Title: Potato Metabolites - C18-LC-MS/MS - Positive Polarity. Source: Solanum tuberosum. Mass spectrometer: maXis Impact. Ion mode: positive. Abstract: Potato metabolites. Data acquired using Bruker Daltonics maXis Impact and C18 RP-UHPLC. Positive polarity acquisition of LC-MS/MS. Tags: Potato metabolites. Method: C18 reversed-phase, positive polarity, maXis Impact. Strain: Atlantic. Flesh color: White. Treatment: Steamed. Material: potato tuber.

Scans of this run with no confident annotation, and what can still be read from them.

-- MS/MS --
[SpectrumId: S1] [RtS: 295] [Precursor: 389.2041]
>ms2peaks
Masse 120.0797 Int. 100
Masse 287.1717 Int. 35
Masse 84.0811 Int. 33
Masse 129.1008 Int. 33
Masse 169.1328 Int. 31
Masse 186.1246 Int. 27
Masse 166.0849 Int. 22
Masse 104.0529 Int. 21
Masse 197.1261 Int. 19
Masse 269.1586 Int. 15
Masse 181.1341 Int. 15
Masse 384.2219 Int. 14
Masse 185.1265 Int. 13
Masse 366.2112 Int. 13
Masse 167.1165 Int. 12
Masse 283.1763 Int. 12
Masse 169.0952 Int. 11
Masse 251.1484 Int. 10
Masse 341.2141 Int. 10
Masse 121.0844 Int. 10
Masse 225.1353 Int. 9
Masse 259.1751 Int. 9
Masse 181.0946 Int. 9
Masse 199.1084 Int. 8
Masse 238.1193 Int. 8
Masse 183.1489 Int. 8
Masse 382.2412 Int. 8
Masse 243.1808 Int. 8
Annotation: Losses from the precursor: C8H13NO5 to 186.1246. Fragments with one fitting formula: 84.0811 C5H10N+. Often a marker: 84.0811 (lysine or pipecolate immonium); isomers are possible. No formula scored well. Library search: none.

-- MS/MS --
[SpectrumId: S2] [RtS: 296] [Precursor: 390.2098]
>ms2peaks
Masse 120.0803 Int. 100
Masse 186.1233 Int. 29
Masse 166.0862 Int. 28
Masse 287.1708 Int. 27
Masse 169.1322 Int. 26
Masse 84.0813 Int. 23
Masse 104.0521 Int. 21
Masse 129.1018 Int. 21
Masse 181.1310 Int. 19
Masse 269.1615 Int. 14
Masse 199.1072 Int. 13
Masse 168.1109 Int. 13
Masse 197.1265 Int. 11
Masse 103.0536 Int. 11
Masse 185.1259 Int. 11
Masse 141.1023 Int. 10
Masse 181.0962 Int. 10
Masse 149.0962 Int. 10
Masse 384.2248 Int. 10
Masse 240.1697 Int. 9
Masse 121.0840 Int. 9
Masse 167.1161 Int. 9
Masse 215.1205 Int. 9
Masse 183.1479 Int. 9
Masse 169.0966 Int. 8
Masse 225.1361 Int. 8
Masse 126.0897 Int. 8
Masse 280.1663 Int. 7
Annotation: Fragments with one fitting formula: 149.0962 C10H13O+, 103.0536 C8H7+, 84.0813 C5H10N+. Often a marker: 84.0813 (lysine or pipecolate immonium); isomers are possible. No formula scored well. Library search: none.

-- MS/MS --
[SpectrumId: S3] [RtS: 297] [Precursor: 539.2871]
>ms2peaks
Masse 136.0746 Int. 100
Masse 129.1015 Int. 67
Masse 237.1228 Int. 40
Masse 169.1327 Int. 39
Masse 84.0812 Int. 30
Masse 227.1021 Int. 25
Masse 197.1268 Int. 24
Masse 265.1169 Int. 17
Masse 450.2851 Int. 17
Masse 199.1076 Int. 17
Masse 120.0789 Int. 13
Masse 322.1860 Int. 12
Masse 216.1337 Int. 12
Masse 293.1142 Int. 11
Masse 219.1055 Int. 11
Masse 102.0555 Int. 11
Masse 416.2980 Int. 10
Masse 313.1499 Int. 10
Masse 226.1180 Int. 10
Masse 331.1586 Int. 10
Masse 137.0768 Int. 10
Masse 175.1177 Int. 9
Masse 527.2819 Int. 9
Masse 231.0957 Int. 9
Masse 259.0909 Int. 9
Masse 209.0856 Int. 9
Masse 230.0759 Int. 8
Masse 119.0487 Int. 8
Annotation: Fragments with one fitting formula: 102.0555 C4H8NO2+, 84.0812 C5H10N+. Often a marker: 84.0812 (lysine or pipecolate immonium); isomers are possible. No formula scored well. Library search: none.
